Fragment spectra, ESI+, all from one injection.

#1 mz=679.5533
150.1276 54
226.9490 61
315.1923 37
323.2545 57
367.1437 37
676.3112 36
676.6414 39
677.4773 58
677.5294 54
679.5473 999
Tentative composition C39H76NaO7+. Another ion of the same compound would help confirm this. Observed at 13.7 min.

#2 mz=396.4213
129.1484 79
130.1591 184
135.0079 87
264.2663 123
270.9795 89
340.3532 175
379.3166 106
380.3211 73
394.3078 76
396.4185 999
Tentative composition C26H54NO+. A better scan would help confirm this. Observed at 13.4 min.

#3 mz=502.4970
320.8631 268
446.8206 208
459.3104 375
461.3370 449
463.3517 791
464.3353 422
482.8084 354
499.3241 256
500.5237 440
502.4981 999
Tentative composition C32H65NNaO+. Another ion of the same compound would help confirm this. Some main peaks are unassigned, so the spectrum may be mixed. Observed at 13.5 min.

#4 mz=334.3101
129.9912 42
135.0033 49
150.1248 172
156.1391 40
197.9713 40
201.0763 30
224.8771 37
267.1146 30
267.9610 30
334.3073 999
Tentative composition C20H41NNaO+. Another ion of the same compound would help confirm this. Observed at 13.3 min.

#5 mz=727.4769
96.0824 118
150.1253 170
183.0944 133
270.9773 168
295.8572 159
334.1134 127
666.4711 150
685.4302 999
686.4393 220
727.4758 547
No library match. Formula: undetermined. Precursor loses C3H6 to 685.4302. By mass alone: 96.0824 C6H10N+. Observed at 13.6 min.

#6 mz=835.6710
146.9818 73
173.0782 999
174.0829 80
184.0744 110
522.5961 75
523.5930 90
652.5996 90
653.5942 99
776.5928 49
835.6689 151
Tentative composition C49H92N2O6P+. A better scan would help confirm this. Observed at 13.3 min.

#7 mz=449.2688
282.2792 999 C18H36NO+
283.2827 236
449.2630 183 precursor
C25H41N2OS2+; most likely C25H40N2OS2 as [M+H]+. No structure assigned. Observed at 13.3 min.
Possible structures for C25H40N2OS2 [M+H]+ (probability): CCCCCCCCCCCCCCCC(=O)NCCSc1nc2ccccc2s1 (in silico), p=0.21; other, p=0.79

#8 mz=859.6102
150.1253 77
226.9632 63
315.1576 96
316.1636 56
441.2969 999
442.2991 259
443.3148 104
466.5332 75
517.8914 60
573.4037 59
The ion is C52H84NaO8+. A better scan would help confirm this. Observed at 13.6 min.

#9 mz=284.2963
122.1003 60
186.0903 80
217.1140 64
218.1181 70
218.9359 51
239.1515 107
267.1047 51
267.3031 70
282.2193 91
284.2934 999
Tentative composition C18H38NO+. Observed at 13.5 min.

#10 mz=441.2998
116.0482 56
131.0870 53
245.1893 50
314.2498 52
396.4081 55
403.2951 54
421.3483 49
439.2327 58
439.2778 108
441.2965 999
Tentative composition C26H42NaO4+. Another ion of the same compound would help confirm this. Observed at 13.5 min.

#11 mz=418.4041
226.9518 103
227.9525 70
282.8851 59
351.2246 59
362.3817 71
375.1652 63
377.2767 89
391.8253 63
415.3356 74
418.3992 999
Tentative composition C26H53NNaO+. Another ion of the same compound would help confirm this. Observed at 13.4 min.

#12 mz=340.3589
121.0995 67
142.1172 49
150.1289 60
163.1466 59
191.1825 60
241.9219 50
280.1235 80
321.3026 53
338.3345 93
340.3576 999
Tentative composition C22H46NO+. A better scan would help confirm this. Observed at 13.5 min.

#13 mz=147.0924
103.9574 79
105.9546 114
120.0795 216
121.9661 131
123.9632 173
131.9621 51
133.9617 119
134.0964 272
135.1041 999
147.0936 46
Tentative composition C9H11N2+. This spectrum alone may not be enough to confirm it. Some main peaks are unassigned, so the spectrum may be mixed. Observed at 13.7 min.

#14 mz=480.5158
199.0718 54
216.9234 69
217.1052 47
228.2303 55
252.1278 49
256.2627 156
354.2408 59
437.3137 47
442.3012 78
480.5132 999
Tentative composition C32H66NO+. Observed at 13.5 min.

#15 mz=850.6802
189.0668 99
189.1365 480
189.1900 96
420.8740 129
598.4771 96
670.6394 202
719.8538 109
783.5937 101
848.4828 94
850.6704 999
Tentative composition C48H93NNaO9+. Another ion of the same compound would help confirm this. Observed at 13.4 min.

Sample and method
Species: Fusobacterium nucleatum
Acquired on: maXis
Preparation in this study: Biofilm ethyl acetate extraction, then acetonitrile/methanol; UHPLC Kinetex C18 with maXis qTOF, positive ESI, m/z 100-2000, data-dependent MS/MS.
Material: biofilm extract
Study: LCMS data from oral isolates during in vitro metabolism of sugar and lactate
Tags: oral bacteria
Repository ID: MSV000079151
